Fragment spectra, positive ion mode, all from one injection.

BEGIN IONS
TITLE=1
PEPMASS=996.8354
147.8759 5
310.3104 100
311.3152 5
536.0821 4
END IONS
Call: Likely formula C59H114NO8P ([M+H]+, ion C59H115NO8P+). RT = 20.1 min Collision energy 30.
Fragment ions: m/z 310.3104 C20H40NO+

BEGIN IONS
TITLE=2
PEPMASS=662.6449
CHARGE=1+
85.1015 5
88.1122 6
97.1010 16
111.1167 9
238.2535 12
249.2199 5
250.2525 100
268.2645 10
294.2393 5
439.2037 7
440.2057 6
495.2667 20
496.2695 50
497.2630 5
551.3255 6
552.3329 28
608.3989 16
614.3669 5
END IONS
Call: Likely formula C43H83NO3 ([M+H]+, ion C43H84NO3+). RT = 19.5 min Collision energy 30.
Fragment ions: m/z 250.2525 C17H32N+; m/z 238.2535 C16H32N+; m/z 111.1167 C8H15+; m/z 97.1010 C7H13+; m/z 88.1122 C5H14N+; m/z 85.1015 C6H13+

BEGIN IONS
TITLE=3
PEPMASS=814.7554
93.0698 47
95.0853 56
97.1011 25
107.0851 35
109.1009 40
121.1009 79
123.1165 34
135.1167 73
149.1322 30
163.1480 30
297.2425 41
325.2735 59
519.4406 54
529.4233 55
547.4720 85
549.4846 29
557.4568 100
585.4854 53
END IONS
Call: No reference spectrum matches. Formula: undetermined. Fragments with one fitting formula: 163.1480 C12H19+, 149.1322 C11H17+, 135.1167 C10H15+, 123.1165 C9H15+, 121.1009 C9H13+, 109.1009 C8H13+, 107.0851 C8H11+, 97.1011 C7H13+, 95.0853 C7H11+, 93.0698 C7H9+. The spectrum may be mixed. RT = 20.0 min Collision energy 30.

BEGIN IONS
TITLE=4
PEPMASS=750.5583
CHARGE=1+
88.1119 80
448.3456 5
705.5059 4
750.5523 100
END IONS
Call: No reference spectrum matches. Formula: undetermined. Fragments with one fitting formula: 88.1119 C5H14N+. RT = 18.1 min Collision energy 30.

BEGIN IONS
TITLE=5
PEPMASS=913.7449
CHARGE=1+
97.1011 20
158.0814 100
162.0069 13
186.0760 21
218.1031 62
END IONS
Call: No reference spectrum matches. Formula: undetermined. Fragments with one fitting formula: 158.0814 C7H12NO3+, 97.1011 C7H13+. RT = 17.5 min Collision energy 30.

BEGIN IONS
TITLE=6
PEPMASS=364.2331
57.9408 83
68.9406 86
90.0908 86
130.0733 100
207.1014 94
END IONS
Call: Ion formula probably C17H34NO7+. Another ion of the same compound would help confirm this. Much of the strong signal is not assigned to this ion. RT = 17.2 min Collision energy 30.

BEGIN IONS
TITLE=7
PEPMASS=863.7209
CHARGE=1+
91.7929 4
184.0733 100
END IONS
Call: Likely formula C48H96NO8P ([M+NH4]+, ion C48H100N2O8P+). Likely class: Glycerophospholipids. RT = 17.8 min Collision energy 30.
Fragment ions: m/z 184.0733 C5H15NO4P+

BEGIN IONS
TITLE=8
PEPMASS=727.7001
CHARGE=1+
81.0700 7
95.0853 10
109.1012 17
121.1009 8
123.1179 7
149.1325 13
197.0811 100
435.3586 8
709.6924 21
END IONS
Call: Ion formula probably C45H92NO5+. What was isolated is the M+1 isotope of that ion. The spectrum may be mixed. RT = 19.5 min Collision energy 30.

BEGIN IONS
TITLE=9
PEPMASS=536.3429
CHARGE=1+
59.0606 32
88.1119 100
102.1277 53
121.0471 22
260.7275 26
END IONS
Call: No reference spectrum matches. Formula: undetermined. Fragments with one fitting formula: 102.1277 C6H16N+, 88.1119 C5H14N+, 59.0606 C2H7N2+. RT = 18.3 min Collision energy 30.

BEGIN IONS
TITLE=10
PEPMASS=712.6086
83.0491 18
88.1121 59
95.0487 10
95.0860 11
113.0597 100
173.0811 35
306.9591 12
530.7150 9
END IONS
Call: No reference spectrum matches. Formula: undetermined. Fragments with one fitting formula: 113.0597 C6H9O2+, 95.0487 C6H7O+, 88.1121 C5H14N+, 83.0491 C5H7O+. The spectrum may be mixed. RT = 17.3 min Collision energy 30.

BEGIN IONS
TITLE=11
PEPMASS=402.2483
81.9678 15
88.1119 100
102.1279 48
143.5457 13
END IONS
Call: Ion formula probably C20H36NO7+. Another ion of the same compound would help confirm this. The spectrum may be mixed. RT = 19.5 min Collision energy 30.
Fragment ions: m/z 102.1279 C6H16N+; m/z 88.1119 C5H14N+

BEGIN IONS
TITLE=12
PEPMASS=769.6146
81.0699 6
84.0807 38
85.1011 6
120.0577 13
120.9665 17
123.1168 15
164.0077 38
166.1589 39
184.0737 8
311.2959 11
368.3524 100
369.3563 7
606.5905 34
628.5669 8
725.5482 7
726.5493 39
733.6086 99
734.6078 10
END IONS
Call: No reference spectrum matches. Formula: undetermined. Fragments with one fitting formula: 166.1589 C11H20N+, 123.1168 C9H15+, 85.1011 C6H13+, 84.0807 C5H10N+, 81.0699 C6H9+. The spectrum may be mixed. RT = 17.6 min Collision energy 30.

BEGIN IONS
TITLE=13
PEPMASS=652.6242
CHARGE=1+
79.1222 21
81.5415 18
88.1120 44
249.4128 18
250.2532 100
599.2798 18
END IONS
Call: Tentatively the lipid Cer 41:1;O3 (C41H81NO4, [M+H]+). RT = 18.5 min Collision energy 30.
Fragment ions: m/z 250.2532 C17H32N+; m/z 88.1120 C5H14N+

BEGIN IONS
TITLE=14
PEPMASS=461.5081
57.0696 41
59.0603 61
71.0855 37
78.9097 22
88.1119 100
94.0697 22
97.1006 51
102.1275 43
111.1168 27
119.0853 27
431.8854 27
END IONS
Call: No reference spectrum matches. Formula: undetermined. Fragments with one fitting formula: 119.0853 C9H11+, 111.1168 C8H15+, 102.1275 C6H16N+, 97.1006 C7H13+, 88.1119 C5H14N+, 71.0855 C5H11+, 59.0603 C2H7N2+, 57.0696 C4H9+. The spectrum may be mixed. RT = 18.9 min Collision energy 30.

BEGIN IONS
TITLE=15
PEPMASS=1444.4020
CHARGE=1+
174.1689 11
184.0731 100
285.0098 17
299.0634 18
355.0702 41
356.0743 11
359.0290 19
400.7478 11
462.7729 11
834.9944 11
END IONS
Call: Likely siloxane background ion. RT = 18.3 min Collision energy 30.

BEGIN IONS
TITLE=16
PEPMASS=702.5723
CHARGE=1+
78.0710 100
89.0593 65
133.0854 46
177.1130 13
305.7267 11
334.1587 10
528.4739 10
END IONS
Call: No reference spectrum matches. Formula: undetermined. Fragments with one fitting formula: 133.0854 C6H13O3+, 89.0593 C4H9O2+. The spectrum may be mixed. RT = 19.2 min Collision energy 30.

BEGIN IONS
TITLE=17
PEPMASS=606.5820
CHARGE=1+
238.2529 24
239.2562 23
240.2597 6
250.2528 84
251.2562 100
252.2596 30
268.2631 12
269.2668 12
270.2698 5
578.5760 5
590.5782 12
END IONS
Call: Ion formula C39H76NO3+; adduct and structure open. Much of the strong signal is not assigned to this ion. RT = 17.2 min Collision energy 30.

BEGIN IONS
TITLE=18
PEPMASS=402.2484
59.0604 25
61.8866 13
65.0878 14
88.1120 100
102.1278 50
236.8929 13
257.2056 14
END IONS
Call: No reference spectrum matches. Formula: undetermined. Fragments with one fitting formula: 102.1278 C6H16N+, 88.1120 C5H14N+, 59.0604 C2H7N2+. The spectrum may be mixed. RT = 18.3 min Collision energy 30.

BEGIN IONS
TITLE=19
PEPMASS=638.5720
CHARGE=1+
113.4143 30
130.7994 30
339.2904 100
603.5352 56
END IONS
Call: Ion formula C39H76NO5+; adduct and structure open. RT = 17.2 min Collision energy 30.

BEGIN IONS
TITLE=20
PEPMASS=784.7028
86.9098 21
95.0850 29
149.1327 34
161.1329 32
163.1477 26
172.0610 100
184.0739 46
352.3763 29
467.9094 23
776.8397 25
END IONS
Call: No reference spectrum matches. Formula: undetermined. Fragments with one fitting formula: 163.1477 C12H19+, 149.1327 C11H17+, 95.0850 C7H11+. RT = 17.7 min Collision energy 30.

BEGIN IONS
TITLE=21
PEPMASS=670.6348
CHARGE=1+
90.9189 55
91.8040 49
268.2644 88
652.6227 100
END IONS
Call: Likely the lipid Cer 41:0;O4 (C41H83NO5, [M+H]+). RT = 18.1 min Collision energy 30.

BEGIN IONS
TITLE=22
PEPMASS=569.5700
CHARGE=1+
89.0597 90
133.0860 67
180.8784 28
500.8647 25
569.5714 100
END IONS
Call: Ion formula C36H74NO3+; adduct and structure open. What was isolated is the M+1 isotope of that ion. RT = 18.2 min Collision energy 30.

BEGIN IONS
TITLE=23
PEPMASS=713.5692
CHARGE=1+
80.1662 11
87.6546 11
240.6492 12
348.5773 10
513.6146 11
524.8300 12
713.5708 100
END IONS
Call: Ion formula C43H78NaO6+; adduct and structure open. A better scan would help confirm this. RT = 18.7 min Collision energy 30.

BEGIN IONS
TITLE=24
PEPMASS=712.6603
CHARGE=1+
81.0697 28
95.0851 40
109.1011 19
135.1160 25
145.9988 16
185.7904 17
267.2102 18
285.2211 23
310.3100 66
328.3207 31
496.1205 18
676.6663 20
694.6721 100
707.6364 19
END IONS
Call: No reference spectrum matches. Formula: undetermined. Fragments with one fitting formula: 109.1011 C8H13+, 95.0851 C7H11+, 81.0697 C6H9+. RT = 19.4 min Collision energy 30.

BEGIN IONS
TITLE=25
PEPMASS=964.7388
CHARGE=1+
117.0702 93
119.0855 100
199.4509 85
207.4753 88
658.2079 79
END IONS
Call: Ion formula probably C63H98NO6+. RT = 19.4 min Collision energy 30.

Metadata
Organism or sample type: Caenorhabditis elegans
Mass spectrometer: Thermo Orbitrap ID-X Tribrid
Sample metadata: medium: NGM plates with OP50, 51 mM NaCl; genotype: osm-8(dr170) ptr-23(dr180) double mutant; material: whole worms (day 1 adults); time: day 1 adult; method: positive mode lipidomics, C18; sample source: C.Elegans tissue
Title: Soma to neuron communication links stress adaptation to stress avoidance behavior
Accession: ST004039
